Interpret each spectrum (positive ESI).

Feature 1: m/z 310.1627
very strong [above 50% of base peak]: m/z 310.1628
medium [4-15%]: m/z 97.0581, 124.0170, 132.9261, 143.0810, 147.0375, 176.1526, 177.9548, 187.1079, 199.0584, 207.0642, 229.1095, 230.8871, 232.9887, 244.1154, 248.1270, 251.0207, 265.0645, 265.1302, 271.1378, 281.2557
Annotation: Composition C14H25NNaO5+; not identified further. This ion alone may not settle the call. Observed at 5.1 min.

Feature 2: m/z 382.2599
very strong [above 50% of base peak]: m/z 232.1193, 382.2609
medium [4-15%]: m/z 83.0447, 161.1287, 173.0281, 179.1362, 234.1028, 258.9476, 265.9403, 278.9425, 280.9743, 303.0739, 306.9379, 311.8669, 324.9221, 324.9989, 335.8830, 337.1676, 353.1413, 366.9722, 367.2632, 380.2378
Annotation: Best ion formula, uncertain: C21H36NO5+. This scan alone may not settle the call. Observed at 6.2 min.

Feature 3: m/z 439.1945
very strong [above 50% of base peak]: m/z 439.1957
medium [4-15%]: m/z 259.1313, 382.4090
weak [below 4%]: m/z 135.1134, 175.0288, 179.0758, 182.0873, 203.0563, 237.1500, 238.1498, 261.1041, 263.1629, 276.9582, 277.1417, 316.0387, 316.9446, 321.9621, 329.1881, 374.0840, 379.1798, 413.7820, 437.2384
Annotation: Best ion formula, uncertain: C20H32NaO9+. Observed at 5.3 min.

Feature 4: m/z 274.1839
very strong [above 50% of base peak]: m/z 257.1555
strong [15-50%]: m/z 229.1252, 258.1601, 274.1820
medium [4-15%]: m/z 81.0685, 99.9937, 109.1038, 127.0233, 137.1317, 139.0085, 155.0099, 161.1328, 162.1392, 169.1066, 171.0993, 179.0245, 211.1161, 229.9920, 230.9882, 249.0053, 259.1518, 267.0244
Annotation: Best ion formula, uncertain: C14H28NO2S+. Observed at 5.8 min.
Peaks: 137.1317: C10H17+ | 161.1328: C12H17+ | 211.1161: C12H19OS+ (loss of C2H9NO) | 229.1252: C12H21O2S+ (loss of C2H7N) | 257.1555: C14H25O2S+ (loss of NH3) | 274.1820: precursor

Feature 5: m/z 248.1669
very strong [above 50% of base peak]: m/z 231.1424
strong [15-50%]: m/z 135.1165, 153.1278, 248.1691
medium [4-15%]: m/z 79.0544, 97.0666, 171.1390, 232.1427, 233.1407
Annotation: Best ion formula, uncertain: C12H26NO2S+. Observed at 5.4 min.
Peaks: 79.0544: C6H7+ | 135.1165: C10H15+ | 153.1278: C10H17O+ (loss of C2H9NOS) | 171.1390: C10H19O2+ (loss of C2H7NS) | 231.1424: C12H23O2S+ (loss of NH3) | 248.1691: precursor

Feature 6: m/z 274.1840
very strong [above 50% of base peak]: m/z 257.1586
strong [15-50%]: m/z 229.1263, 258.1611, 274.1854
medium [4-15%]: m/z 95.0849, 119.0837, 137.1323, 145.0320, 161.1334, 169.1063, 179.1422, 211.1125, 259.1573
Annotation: Best ion formula, uncertain: C14H28NO2S+. Observed at 5.9 min.
Peaks: 95.0849: C7H11+ | 137.1323: C10H17+ | 145.0320: C6H9O2S+ | 161.1334: C12H17+ | 179.1422: C12H19O+ (loss of C2H9NOS) | 229.1263: C12H21O2S+ (loss of C2H7N) | 257.1586: C14H25O2S+ (loss of NH3) | 274.1854: precursor

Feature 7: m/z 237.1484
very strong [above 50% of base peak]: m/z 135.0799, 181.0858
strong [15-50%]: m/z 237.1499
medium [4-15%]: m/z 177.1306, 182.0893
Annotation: Best ion formula, uncertain: C14H21O3+. This scan alone may not settle the call. Observed at 5.3 min.
Peaks: 135.0799: C9H11O+ | 181.0858: C10H13O3+ (loss of C4H8) | 237.1499: precursor

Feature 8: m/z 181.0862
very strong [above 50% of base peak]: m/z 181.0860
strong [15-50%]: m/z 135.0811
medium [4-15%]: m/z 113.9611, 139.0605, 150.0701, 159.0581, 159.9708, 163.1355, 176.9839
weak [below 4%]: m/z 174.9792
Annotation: Ion C10H13O3+, likely [M+H]+ of C10H12O3; structure open. Observed at 5.3 min.

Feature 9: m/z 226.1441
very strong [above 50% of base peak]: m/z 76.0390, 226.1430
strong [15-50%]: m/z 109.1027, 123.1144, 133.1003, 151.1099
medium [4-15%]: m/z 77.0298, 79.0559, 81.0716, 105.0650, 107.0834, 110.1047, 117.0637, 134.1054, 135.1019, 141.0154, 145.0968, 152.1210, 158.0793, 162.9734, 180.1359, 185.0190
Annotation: Composition C12H20NO3+; not identified further. This scan alone may not settle the call. Observed at 5.7 min.

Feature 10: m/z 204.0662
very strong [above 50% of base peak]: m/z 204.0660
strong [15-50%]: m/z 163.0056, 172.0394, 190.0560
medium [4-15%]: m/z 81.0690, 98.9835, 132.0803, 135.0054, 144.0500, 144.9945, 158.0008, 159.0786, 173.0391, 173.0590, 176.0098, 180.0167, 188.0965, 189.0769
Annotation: Best ion formula, uncertain: C11H10NO3+. Observed at 5.2 min.

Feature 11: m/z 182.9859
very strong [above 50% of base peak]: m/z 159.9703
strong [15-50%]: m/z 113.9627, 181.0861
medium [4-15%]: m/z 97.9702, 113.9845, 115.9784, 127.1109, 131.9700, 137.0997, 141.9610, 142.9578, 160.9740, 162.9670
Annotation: Likely inorganic or metal-containing ion. Observed at 5.5 min.

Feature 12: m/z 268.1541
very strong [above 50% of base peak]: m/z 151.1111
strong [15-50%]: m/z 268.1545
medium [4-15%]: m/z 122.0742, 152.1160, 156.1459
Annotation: Best ion formula, uncertain: C14H22NO4+. This scan alone may not settle the call. Observed at 6.1 min.
Peaks: 151.1111: C10H15O+ | 268.1545: precursor

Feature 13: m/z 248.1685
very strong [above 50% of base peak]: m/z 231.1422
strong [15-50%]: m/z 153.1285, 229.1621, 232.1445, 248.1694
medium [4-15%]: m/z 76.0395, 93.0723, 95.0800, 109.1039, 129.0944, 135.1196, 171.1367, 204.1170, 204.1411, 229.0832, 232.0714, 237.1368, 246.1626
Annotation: Best ion formula, uncertain: C12H26NO2S+. Observed at 5.5 min.
Peaks: 76.0395: C2H6NO2+ | 153.1285: C10H17O+ (loss of C2H9NOS) | 204.1411: C10H22NOS+ (loss of C2H4O) | 231.1422: C12H23O2S+ (loss of NH3) | 248.1694: precursor

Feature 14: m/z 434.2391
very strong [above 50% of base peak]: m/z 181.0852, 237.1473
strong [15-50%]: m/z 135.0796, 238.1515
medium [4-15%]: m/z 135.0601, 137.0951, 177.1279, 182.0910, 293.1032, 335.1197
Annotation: Best ion formula, uncertain: C20H36NO9+. Observed at 5.3 min.
Peaks: 135.0796: C9H11O+ | 137.0951: C9H13O+ | 177.1279: C12H17O+ | 181.0852: C10H13O3+ | 237.1473: C14H21O3+

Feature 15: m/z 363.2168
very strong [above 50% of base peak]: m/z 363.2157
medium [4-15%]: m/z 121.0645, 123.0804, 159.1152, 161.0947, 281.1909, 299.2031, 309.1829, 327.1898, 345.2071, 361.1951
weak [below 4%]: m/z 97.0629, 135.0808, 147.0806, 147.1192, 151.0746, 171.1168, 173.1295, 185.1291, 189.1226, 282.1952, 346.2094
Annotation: Composition C21H31O5+; not identified further. This scan alone may not settle the call. Observed at 5.4 min.

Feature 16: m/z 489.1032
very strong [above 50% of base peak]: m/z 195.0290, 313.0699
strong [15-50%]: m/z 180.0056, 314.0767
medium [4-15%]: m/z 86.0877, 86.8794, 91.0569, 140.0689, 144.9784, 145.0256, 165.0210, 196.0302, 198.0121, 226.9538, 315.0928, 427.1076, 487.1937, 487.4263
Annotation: Best ion formula, uncertain: C23H21O12+. Observed at 5.4 min.
Peaks: 195.0290: C9H7O5+ | 313.0699: C17H13O6+ | 314.0767: C17H14O6+•

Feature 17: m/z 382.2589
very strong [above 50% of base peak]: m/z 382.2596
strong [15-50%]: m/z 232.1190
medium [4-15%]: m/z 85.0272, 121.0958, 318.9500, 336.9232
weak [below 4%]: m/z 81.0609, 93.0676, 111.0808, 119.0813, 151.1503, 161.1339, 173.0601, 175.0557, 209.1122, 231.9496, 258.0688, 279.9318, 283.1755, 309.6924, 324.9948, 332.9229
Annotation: Best ion formula, uncertain: C21H36NO5+. This scan alone may not settle the call. Observed at 6.1 min.

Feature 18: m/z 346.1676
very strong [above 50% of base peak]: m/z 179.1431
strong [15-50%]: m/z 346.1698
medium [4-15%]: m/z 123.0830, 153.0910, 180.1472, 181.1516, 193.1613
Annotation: Best ion formula, uncertain: C16H28NO5S+. This scan alone may not settle the call. Observed at 6.3 min.
Peaks: 153.0910: C9H13O2+ | 179.1431: C12H19O+ | 346.1698: precursor

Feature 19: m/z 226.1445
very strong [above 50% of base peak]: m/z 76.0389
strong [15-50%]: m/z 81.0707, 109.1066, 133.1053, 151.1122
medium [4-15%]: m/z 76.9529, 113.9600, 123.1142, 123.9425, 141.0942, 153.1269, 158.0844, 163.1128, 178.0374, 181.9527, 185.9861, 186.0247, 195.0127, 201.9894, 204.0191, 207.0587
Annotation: Ion C12H20NO3+, likely [M+H]+ of C12H19NO3; structure open. Class: Carboxylic acids and derivatives. Observed at 5.7 min.
Peaks: 76.0389: C2H6NO2+ | 81.0707: C6H9+ | 151.1122: C10H15O+ (loss of C2H5NO2) | 153.1269: C10H17O+ (loss of C2H3NO2) | 163.1128: C11H15O+ (loss of CH5NO2)

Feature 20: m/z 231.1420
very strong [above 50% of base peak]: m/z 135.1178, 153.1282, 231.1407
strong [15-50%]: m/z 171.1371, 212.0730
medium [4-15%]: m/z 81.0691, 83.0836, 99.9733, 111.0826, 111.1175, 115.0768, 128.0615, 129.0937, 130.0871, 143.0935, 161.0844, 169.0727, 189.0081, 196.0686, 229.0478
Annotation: Best ion formula, uncertain: C12H23O2S+. This ion alone may not settle the call. Observed at 5.4 min.
Peaks: 81.0691: C6H9+ | 111.1175: C8H15+ | 115.0768: C6H11O2+ | 135.1178: C10H15+ (loss of C2H8O2S) | 153.1282: C10H17O+ (loss of C2H6OS) | 171.1371: C10H19O2+ (loss of C2H4S) | 231.1407: precursor

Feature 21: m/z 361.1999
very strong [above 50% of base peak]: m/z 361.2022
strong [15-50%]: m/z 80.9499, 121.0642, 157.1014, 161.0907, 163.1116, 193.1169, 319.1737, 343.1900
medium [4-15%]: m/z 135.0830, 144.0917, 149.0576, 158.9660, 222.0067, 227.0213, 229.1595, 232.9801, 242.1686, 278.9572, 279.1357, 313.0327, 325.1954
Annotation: Best ion formula, uncertain: C21H29O5+. Observed at 5.5 min.

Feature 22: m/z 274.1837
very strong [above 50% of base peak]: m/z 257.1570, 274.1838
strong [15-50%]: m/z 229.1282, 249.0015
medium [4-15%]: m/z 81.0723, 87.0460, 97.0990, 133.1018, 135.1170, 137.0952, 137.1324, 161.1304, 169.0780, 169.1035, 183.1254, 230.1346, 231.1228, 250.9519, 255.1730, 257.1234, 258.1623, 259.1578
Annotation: Tentative formulas, best first: C14H28NO2S+ 0.39. Losses from the precursor: NH3 to 257.1570. Observed at 5.9 min.

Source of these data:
Species: Mus musculus
Mass spectrometer: maXis
Treatment: poly I:C, Streptococcus
Material: urine
Project: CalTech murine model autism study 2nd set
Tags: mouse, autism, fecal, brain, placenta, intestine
